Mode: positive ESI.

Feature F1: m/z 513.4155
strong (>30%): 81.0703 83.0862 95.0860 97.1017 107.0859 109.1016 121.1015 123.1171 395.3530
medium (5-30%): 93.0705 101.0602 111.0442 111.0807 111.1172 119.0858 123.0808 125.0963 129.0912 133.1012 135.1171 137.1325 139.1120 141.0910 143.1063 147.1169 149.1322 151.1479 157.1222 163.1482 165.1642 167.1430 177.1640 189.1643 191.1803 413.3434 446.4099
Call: Candidate ion formulas, none certain: C30H57O6+ 0.63; C31H53N4O2+ 0.09. If right, neutral C30H56O6, [M+H]+. Under C30H57O6+: fragment formulas: 395.3530 C25H47O3+, 191.1803 C14H23+, 189.1643 C14H21+, 177.1640 C13H21+, 167.1430 C11H19O+, 165.1642 C12H21+, 163.1482 C12H19+, 157.1222 C9H17O2+, 151.1479 C11H19+, 149.1322 C11H17+, 147.1169 C11H15+, 143.1063 C8H15O2+, 141.0910 C8H13O2+, 139.1120 C9H15O+, 137.1325 C10H17+, 135.1171 C10H15+, 129.0912 C7H13O2+, 125.0963 C8H13O+, 123.1171 C9H15+, 119.0858 C9H11+, 111.1172 C8H15+, 111.0807 C7H11O+, 111.0442 C6H7O2+, 109.1016 C8H13+, 107.0859 C8H11+, 101.0602 C5H9O2+, 97.1017 C7H13+, 95.0860 C7H11+, 93.0705 C7H9+, 83.0862 C6H11+, 81.0703 C6H9+. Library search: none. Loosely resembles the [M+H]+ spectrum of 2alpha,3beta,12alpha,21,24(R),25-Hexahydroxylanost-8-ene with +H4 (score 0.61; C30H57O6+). RT 11.9 min.

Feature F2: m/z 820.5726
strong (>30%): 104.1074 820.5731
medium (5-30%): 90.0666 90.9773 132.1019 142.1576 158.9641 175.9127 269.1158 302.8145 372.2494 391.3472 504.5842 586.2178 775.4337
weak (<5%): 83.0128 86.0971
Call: Fragments with one fitting formula: 132.1019 C6H14NO2+, 104.1074 C5H14NO+. Formula: undetermined. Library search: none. RT 13.1 min.

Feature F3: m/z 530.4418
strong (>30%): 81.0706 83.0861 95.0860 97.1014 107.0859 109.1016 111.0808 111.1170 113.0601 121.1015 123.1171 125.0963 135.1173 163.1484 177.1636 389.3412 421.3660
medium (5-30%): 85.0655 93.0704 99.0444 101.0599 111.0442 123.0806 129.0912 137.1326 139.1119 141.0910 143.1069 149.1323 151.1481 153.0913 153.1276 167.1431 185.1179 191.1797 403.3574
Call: Best ion formula, uncertain: C30H60NO6+. Another ion of the same compound would help confirm this. Confidence 0.87. RT 11.9 min.
Peaks: 81.0706: C6H9+; 83.0861: C6H11+; 85.0655: C5H9O+; 93.0704: C7H9+; 95.0860: C7H11+; 97.1014: C7H13+; 99.0444: C5H7O2+; 101.0599: C5H9O2+; 107.0859: C8H11+; 109.1016: C8H13+; 111.0442: C6H7O2+; 111.0808: C7H11O+; 111.1170: C8H15+; 113.0601: C6H9O2+; 123.1171: C9H15+; 125.0963: C8H13O+; 129.0912: C7H13O2+; 135.1173: C10H15+; 137.1326: C10H17+; 139.1119: C9H15O+; 141.0910: C8H13O2+; 143.1069: C8H15O2+; 149.1323: C11H17+; 151.1481: C11H19+; 153.0913: C9H13O2+; 153.1276: C10H17O+; 163.1484: C12H19+; 167.1431: C11H19O+; 177.1636: C13H21+; 185.1179: C10H17O3+; 191.1797: C14H23+; 403.3574: C27H47O2+ (C3H13NO4 lost)

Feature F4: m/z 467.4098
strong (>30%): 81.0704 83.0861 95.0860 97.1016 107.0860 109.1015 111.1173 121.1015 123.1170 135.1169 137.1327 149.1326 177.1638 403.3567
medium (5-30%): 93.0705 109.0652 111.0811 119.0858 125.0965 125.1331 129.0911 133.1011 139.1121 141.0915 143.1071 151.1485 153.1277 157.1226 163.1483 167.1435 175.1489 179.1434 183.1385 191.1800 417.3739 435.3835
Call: Best ion formula, uncertain: C29H55O4+. Another ion of the same compound would help confirm this. Confidence 0.74. RT 12.1 min.
Peaks: 81.0704: C6H9+; 83.0861: C6H11+; 93.0705: C7H9+; 95.0860: C7H11+; 97.1016: C7H13+; 107.0860: C8H11+; 109.0652: C7H9O+; 109.1015: C8H13+; 111.0811: C7H11O+; 111.1173: C8H15+; 119.0858: C9H11+; 123.1170: C9H15+; 125.0965: C8H13O+; 125.1331: C9H17+; 129.0911: C7H13O2+; 135.1169: C10H15+; 137.1327: C10H17+; 139.1121: C9H15O+; 141.0915: C8H13O2+; 143.1071: C8H15O2+; 149.1326: C11H17+; 151.1485: C11H19+; 153.1277: C10H17O+; 157.1226: C9H17O2+; 163.1483: C12H19+; 167.1435: C11H19O+; 175.1489: C13H19+; 177.1638: C13H21+; 179.1434: C12H19O+; 183.1385: C11H19O2+; 191.1800: C14H23+; 403.3567: C27H47O2+ (C2H8O2 lost); 417.3739: C28H49O2+ (CH6O2 lost); 435.3835: C28H51O3+ (CH4O lost)

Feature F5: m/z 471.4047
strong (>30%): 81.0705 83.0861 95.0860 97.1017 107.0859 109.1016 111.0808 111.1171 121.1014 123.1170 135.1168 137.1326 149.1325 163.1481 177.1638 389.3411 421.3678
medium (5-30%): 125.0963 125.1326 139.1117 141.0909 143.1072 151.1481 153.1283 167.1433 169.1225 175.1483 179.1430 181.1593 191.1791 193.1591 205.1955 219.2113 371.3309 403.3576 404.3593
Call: Best ion formula, uncertain: C28H55O5+. Another ion of the same compound would help confirm this. Confidence 0.82. RT 11.9 min.
Peaks: 81.0705: C6H9+; 83.0861: C6H11+; 95.0860: C7H11+; 97.1017: C7H13+; 107.0859: C8H11+; 109.1016: C8H13+; 111.0808: C7H11O+; 111.1171: C8H15+; 123.1170: C9H15+; 125.0963: C8H13O+; 125.1326: C9H17+; 135.1168: C10H15+; 137.1326: C10H17+; 139.1117: C9H15O+; 141.0909: C8H13O2+; 143.1072: C8H15O2+; 149.1325: C11H17+; 151.1481: C11H19+; 153.1283: C10H17O+; 163.1481: C12H19+; 167.1433: C11H19O+; 169.1225: C10H17O2+; 175.1483: C13H19+; 177.1638: C13H21+; 179.1430: C12H19O+; 181.1593: C12H21O+; 191.1791: C14H23+; 193.1591: C13H21O+; 205.1955: C15H25+; 219.2113: C16H27+; 371.3309: C26H43O+ (C2H12O4 lost); 389.3411: C26H45O2+ (C2H10O3 lost); 403.3576: C27H47O2+ (CH8O3 lost); 421.3678: C27H49O3+ (CH6O2 lost)

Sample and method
Source given for the study: environmental samples
Acquired on: Q Exactive
Run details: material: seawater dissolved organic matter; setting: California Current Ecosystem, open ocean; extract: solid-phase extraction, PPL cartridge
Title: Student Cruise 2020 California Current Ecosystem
Keywords: DOM, Ocean, CCE
Accession: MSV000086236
